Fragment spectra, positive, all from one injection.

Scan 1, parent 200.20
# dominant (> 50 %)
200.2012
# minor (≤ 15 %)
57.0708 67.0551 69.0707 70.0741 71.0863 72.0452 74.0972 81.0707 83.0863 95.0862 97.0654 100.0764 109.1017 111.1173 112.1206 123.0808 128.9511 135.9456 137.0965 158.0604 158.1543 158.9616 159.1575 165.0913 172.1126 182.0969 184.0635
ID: Low-mass fragments fit 158.1543 C9H20NO+, 111.1173 C8H15+. Retention 40.7 min.

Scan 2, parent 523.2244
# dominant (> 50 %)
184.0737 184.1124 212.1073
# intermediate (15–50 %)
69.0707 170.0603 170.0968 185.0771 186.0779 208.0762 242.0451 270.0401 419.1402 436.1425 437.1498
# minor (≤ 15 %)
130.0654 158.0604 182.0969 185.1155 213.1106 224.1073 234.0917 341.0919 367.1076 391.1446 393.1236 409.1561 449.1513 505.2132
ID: Low-mass fragments fit 170.0968 C12H12N+, 130.0654 C9H8N+. Retention 40.8 min.

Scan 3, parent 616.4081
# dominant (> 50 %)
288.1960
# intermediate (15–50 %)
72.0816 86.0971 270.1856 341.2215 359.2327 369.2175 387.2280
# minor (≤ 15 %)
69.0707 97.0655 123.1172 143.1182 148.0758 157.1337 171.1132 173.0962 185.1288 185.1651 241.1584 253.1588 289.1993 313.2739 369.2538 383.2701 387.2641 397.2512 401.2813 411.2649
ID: Low-mass fragments fit 171.1132 C8H15N2O2+, 157.1337 C8H17N2O+, 143.1182 C7H15N2O+. Retention 40.8 min.

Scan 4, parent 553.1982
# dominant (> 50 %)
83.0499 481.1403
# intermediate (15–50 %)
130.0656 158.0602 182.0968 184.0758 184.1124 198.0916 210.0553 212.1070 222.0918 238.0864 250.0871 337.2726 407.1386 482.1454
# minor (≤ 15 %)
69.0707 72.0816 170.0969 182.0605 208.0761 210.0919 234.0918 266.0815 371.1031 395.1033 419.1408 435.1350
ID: Low-mass fragments fit 170.0969 C12H12N+, 130.0656 C9H8N+. Retention 40.8 min.

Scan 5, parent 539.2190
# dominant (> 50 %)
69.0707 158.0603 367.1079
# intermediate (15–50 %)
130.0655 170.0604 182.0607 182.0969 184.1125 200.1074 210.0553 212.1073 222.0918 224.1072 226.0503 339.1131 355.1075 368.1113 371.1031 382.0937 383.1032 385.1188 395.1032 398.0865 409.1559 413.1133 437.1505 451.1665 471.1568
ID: Low-mass fragments fit 130.0655 C9H8N+. Retention 40.8 min.

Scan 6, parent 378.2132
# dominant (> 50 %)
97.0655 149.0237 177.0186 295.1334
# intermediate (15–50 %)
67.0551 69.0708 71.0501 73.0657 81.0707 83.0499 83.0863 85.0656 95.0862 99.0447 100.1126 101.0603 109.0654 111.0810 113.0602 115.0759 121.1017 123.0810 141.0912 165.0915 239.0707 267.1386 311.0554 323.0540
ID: Low-mass fragments fit 165.0915 C10H13O2+, 141.0912 C8H13O2+, 123.0810 C8H11O+, 121.1017 C9H13+, 115.0759 C6H11O2+, 113.0602 C6H9O2+, 111.0810 C7H11O+, 109.0654 C7H9O+, 101.0603 C5H9O2+, 100.1126 C6H14N+, 99.0447 C5H7O2+. Retention 40.8 min.

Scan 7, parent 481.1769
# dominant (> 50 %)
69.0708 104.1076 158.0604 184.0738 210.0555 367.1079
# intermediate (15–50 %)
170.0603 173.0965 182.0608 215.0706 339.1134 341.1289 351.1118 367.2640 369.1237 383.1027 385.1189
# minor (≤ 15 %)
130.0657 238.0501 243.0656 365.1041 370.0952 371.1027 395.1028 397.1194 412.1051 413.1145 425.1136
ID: Probably not a sample metabolite as such: calcium adduct ion, CaC14H37N2O11S+. Retention 40.8 min.

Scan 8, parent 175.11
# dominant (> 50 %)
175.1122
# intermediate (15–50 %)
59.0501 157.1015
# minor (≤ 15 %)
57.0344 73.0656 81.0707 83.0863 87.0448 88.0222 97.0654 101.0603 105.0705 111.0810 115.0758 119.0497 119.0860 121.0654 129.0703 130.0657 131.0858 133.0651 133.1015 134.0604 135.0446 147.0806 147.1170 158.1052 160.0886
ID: Low-mass fragments fit 147.1170 C11H15+, 133.1015 C10H13+, 131.0858 C10H11+, 129.0703 C10H9+, 119.0860 C9H11+, 115.0758 C6H11O2+, 111.0810 C7H11O+, 105.0705 C8H9+, 101.0603 C5H9O2+, 97.0654 C6H9O+. Retention 40.8 min.

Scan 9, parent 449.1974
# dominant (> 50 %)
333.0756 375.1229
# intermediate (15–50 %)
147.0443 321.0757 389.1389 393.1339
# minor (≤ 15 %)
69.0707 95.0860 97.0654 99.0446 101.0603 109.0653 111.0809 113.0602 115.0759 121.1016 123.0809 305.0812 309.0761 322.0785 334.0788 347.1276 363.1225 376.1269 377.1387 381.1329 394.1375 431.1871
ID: Low-mass fragments fit 123.0809 C8H11O+, 113.0602 C6H9O2+, 111.0809 C7H11O+, 99.0446 C5H7O2+, 97.0654 C6H9O+, 95.0860 C7H11+. Retention 40.8 min.

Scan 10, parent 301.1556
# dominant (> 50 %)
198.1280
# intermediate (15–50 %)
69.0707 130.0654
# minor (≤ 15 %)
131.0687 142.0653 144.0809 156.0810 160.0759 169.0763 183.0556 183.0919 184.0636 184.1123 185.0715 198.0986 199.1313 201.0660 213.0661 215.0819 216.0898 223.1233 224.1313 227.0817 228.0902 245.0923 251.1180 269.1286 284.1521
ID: Low-mass fragments fit 142.0653 C10H8N+, 130.0654 C9H8N+. Retention 40.9 min.

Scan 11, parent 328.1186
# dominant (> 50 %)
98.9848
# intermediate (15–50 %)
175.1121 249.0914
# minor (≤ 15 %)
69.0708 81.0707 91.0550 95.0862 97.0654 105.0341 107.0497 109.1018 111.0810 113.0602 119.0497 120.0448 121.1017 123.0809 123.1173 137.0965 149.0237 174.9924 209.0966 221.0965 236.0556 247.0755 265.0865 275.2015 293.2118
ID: Low-mass fragments fit 123.0809 C8H11O+, 107.0497 C7H7O+, 97.0654 C6H9O+, 95.0862 C7H11+. Retention 40.9 min.

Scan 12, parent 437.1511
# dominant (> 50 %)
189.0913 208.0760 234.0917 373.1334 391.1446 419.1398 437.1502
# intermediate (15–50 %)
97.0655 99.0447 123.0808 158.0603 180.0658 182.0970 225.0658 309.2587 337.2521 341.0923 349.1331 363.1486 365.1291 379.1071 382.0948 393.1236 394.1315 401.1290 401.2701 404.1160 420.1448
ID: Likely metal adduct ion. Retention 40.9 min.

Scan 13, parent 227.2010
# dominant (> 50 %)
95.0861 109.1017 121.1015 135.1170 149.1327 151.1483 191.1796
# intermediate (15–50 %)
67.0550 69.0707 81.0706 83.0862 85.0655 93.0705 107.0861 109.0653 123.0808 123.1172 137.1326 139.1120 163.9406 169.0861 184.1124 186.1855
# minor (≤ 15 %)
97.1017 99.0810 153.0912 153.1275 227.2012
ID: Low-mass fragments fit 153.1275 C10H17O+, 151.1483 C11H19+, 139.1120 C9H15O+, 137.1326 C10H17+, 123.1172 C9H15+, 109.1017 C8H13+, 99.0810 C6H11O+, 97.1017 C7H13+, 95.0861 C7H11+. Retention 40.9 min.

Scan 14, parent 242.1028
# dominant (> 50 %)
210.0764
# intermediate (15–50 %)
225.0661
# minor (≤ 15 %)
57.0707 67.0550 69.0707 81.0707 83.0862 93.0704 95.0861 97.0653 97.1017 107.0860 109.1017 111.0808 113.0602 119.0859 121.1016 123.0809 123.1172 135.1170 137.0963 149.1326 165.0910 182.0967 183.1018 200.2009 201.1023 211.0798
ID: Low-mass fragments fit 109.1017 C8H13+, 95.0861 C7H11+. Retention 40.9 min.

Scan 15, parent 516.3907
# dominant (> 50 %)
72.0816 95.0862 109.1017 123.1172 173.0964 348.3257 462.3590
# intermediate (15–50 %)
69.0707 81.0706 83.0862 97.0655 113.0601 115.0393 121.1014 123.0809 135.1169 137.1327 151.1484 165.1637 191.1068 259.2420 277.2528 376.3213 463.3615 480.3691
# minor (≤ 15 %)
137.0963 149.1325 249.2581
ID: Low-mass fragments fit 165.1637 C12H21+, 151.1484 C11H19+, 149.1325 C11H17+, 137.1327 C10H17+, 137.0963 C9H13O+, 135.1169 C10H15+, 123.1172 C9H15+, 123.0809 C8H11O+, 121.1014 C9H13+, 115.0393 C5H7O3+, 113.0601 C6H9O2+, 109.1017 C8H13+, 97.0655 C6H9O+, 95.0862 C7H11+. Retention 40.9 min.

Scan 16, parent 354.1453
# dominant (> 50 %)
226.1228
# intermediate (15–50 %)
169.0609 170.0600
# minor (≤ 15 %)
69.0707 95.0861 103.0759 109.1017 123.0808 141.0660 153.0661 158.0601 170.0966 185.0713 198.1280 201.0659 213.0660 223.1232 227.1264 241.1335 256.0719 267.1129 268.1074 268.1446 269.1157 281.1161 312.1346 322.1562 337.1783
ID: Likely metal adduct ion. Retention 40.9 min.

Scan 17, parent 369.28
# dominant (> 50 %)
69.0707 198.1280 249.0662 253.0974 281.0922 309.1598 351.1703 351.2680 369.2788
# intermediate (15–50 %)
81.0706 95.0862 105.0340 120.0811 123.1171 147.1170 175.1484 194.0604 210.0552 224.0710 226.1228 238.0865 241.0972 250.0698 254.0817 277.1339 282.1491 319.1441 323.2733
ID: Low-mass fragments fit 147.1170 C11H15+, 123.1171 C9H15+, 120.0811 C8H10N+, 95.0862 C7H11+. Retention 40.9 min.

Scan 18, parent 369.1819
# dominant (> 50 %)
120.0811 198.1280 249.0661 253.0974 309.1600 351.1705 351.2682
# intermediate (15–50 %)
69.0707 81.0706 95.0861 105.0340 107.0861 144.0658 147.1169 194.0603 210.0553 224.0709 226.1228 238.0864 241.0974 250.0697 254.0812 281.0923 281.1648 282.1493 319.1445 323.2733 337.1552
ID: Low-mass fragments fit 147.1169 C11H15+, 144.0658 C6H10NO3+, 120.0811 C8H10N+, 107.0861 C8H11+, 95.0861 C7H11+. Retention 40.9 min.

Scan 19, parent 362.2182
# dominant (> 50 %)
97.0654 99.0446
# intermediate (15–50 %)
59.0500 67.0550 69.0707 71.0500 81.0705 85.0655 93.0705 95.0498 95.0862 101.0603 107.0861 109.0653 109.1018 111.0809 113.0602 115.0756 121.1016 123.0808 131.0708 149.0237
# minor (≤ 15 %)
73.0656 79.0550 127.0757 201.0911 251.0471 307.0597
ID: Low-mass fragments fit 131.0708 C6H11O3+, 127.0757 C7H11O2+, 123.0808 C8H11O+, 121.1016 C9H13+, 115.0756 C6H11O2+, 113.0602 C6H9O2+, 111.0809 C7H11O+, 109.1018 C8H13+, 109.0653 C7H9O+, 107.0861 C8H11+, 101.0603 C5H9O2+, 99.0446 C5H7O2+, 97.0654 C6H9O+, 95.0862 C7H11+, 95.0498 C6H7O+, 93.0705 C7H9+. Retention 40.9 min.

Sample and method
Source: Aspergillus terreus
Instrument: Q Exactive
Study: FAC-MS A terreus
